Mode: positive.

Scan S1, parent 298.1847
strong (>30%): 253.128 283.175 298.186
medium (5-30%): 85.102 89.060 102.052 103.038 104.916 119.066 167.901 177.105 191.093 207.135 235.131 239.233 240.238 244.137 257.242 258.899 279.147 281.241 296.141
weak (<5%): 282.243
Mass differences fit C2H7N to 253.128. Low-mass fragments fit 89.060 C4H9O2+, 85.102 C6H13+. tR 112 s.

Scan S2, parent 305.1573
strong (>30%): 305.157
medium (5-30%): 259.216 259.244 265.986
Ion formula C12H26NaO7+; adduct and structure open. This ion alone may not settle the call. tR 113 s.

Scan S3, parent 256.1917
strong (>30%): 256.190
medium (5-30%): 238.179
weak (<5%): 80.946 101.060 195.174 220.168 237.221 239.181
Likely formula C14H25NO3 ([M+H]+, ion C14H26NO3+). tR 136 s.
Peaks:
256.190 precursor
238.179 C14H24NO2+ (loss of H2O)
220.168 C14H22NO+ (loss of 2 H2O)
195.174 C13H23O+ (loss of CH3NO2)
101.060 C5H9O2+

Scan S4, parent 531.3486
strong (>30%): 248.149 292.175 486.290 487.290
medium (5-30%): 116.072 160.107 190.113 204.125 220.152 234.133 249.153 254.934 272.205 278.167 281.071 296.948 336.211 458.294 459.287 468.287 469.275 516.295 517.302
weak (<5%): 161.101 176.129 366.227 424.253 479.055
Mass differences fit C2H7N to 486.290. Low-mass fragments fit 116.072 C5H10NO2+. tR 158 s.

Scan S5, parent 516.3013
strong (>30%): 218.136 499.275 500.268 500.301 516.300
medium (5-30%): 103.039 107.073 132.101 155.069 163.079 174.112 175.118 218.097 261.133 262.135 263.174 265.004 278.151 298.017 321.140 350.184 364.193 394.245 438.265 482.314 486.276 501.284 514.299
Mass differences fit NH3 to 499.275. Formula candidates: C26H46NO7S+ (score 0.39, explains 96%). tR 159 s.

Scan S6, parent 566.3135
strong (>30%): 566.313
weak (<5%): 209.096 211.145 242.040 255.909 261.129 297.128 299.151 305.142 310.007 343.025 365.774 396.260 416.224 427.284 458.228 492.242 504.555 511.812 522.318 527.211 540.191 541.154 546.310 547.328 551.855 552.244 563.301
Ion formula probably C24H49NNaO12+. This ion alone may not settle the call. tR 167 s.

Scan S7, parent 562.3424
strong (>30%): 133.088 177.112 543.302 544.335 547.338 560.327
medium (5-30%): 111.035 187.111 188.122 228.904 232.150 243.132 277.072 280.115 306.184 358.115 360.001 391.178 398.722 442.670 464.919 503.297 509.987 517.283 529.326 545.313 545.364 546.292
Mass differences fit NH3 to 545.313, H2O to 544.335, C2H7N to 517.283. tR 170 s.

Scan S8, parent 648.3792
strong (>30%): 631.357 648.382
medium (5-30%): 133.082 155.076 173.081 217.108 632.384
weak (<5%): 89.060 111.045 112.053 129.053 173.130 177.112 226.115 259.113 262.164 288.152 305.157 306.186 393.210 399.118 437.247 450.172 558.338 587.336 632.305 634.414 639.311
Mass differences fit NH3 to 631.357. Low-mass fragments fit 89.060 C4H9O2+. tR 175 s.

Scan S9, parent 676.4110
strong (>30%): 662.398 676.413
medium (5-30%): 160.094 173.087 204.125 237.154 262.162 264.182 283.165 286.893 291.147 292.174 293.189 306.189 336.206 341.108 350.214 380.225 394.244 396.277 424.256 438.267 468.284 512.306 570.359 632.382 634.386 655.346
Formula candidates: C30H62NO15+ (score 0.08, explains 89%). tR 176 s.

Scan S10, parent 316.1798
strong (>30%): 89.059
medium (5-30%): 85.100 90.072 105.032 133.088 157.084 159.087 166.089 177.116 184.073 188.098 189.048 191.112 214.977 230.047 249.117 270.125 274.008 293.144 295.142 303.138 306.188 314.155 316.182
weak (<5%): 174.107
Low-mass fragments fit 89.059 C4H9O2+, 85.100 C6H13+. tR 176 s.

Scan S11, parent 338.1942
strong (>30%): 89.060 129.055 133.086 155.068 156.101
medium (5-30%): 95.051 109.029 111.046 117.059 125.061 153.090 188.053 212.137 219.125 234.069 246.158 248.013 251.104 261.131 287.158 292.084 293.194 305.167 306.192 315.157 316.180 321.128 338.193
Low-mass fragments fit 95.051 C6H7O+, 89.060 C4H9O2+. tR 180 s.

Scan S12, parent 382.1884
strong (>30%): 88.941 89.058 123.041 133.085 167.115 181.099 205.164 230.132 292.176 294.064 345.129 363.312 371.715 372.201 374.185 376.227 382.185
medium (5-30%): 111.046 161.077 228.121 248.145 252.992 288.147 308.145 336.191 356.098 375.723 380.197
Low-mass fragments fit 111.046 C6H7O2+, 89.058 C4H9O2+. tR 185 s.

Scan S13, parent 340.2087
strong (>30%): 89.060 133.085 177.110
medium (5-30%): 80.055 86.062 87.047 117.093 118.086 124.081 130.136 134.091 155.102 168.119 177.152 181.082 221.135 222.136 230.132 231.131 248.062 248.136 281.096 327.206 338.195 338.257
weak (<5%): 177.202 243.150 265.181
Low-mass fragments fit 118.086 C5H12NO2+, 117.093 C6H13O2+, 89.060 C4H9O2+. tR 185 s.

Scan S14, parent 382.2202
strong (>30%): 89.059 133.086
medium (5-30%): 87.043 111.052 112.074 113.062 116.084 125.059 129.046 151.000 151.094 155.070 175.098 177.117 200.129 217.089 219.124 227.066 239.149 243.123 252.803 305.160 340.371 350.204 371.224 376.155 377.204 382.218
Low-mass fragments fit 89.059 C4H9O2+, 87.043 C4H7O2+. tR 187 s.

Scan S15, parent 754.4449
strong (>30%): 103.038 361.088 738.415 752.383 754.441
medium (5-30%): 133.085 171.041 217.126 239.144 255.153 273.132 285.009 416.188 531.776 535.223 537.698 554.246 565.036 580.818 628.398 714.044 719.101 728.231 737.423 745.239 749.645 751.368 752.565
Mass differences fit NH3 to 737.423. Low-mass fragments fit 103.038 C4H7O3+. tR 192 s.

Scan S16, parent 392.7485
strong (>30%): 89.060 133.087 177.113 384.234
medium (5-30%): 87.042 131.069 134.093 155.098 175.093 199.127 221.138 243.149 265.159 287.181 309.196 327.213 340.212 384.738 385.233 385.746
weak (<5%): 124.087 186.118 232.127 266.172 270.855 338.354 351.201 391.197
Low-mass fragments fit 89.060 C4H9O2+, 87.042 C4H7O2+. tR 192 s.

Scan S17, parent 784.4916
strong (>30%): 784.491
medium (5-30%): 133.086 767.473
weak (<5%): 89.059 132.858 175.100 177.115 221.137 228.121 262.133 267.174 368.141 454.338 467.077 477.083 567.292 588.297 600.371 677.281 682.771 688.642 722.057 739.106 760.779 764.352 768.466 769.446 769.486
Ion formula probably C34H74NO18+. A better scan would help confirm this. tR 193 s.

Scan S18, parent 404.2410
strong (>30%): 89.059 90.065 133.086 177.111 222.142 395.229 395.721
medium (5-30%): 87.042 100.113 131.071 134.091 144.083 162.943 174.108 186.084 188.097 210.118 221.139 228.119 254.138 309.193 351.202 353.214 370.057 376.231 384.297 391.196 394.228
Low-mass fragments fit 100.113 C6H14N+, 89.059 C4H9O2+, 87.042 C4H7O2+. tR 193 s.

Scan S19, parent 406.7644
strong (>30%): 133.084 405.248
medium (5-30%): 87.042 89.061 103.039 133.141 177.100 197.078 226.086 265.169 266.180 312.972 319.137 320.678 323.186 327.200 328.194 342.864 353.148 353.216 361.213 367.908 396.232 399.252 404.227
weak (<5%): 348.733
Low-mass fragments fit 89.061 C4H9O2+, 87.042 C4H7O2+. tR 193 s.

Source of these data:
Organism or sample type: Homo sapiens
Acquired on: maXis
Preparation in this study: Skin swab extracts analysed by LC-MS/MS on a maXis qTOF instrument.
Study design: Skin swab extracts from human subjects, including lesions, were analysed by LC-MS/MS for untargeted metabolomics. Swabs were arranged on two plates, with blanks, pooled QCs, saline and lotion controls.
Run details: material: skin swab extract
Study: skin swabs
Keywords: skin swabs, lesions
